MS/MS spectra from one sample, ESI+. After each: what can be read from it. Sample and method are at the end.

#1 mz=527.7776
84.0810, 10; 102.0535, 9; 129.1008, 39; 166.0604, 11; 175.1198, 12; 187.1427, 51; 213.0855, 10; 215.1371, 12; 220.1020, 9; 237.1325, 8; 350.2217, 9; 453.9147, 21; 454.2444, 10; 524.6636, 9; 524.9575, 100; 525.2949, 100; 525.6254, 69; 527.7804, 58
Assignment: Low-mass fragments fit 102.0535 C4H8NO2+, 84.0810 C5H10N+. Elutes at 3.5 min.

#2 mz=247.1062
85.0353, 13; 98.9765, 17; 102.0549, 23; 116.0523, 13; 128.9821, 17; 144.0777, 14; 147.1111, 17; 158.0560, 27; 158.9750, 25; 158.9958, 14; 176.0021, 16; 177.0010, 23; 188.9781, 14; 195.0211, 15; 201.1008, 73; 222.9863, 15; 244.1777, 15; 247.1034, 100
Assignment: Neutral losses: CH2O2 to 201.1008. Low-mass fragments fit 102.0549 C4H8NO2+. Elutes at 3.2 min.

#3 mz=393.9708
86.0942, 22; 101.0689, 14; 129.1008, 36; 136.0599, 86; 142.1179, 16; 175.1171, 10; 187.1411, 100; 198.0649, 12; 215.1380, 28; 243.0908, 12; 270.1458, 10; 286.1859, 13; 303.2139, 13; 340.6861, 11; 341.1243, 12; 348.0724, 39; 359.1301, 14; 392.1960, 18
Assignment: Unassigned. Elutes at 3.6 min.

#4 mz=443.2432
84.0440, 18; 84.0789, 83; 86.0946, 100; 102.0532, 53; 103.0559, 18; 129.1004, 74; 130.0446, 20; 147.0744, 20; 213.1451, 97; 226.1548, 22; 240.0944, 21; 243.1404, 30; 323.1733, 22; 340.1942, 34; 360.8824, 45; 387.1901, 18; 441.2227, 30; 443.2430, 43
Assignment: Low-mass fragments fit 147.0744 C5H11N2O3+, 102.0532 C4H8NO2+, 86.0946 C5H12N+, 84.0789 C5H10N+, 84.0440 C4H6NO+. Commonly read as 86.0946 (leucine or isoleucine immonium), 84.0789 (lysine or pipecolate immonium), 84.0440 (glutamate or glutamine fragment), though other structures fit. Elutes at 3.6 min.

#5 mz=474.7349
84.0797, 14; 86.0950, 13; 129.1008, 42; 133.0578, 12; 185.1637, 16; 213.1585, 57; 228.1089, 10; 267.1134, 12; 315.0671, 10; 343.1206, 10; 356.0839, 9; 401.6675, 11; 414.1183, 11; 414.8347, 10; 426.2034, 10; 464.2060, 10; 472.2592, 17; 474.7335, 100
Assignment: Low-mass fragments fit 86.0950 C5H12N+, 84.0797 C5H10N+. Commonly read as 86.0950 (leucine or isoleucine immonium), 84.0797 (lysine or pipecolate immonium), though other structures fit. Elutes at 3.2 min.

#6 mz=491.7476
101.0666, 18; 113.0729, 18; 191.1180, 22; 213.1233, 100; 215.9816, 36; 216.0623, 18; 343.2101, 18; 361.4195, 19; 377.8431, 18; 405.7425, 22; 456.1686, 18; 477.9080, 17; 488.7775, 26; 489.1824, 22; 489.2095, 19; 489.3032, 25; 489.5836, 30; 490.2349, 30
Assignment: No confident match or formula. Elutes at 3.6 min.

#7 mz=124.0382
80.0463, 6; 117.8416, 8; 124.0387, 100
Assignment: Tentative composition C6H6NO2+. This scan alone may not settle the call. Elutes at 1.6 min.

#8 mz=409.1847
118.0635, 18 (C8H8N+); 132.0847, 5; 144.0774, 8; 146.0627, 13; 170.0576, 5; 188.0678, 80; 189.0694, 11; 205.0957, 100 (C11H13N2O2+); 206.1013, 17; 210.8512, 6; 220.9308, 5; 279.0630, 6 (C17H11O4+); 286.9311, 5; 331.9979, 6; 333.2268, 6; 338.9579, 6; 365.0023, 6; 407.1511, 7
Assignment: Tentative composition C22H25N4O4+. Elutes at 2.9 min.

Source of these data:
Organism: Mus musculus
Mass spectrometer: maXis
Study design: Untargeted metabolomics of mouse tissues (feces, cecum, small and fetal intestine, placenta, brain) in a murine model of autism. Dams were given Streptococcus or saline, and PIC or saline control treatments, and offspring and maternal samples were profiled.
Study: CalTech murine model autism study
MassIVE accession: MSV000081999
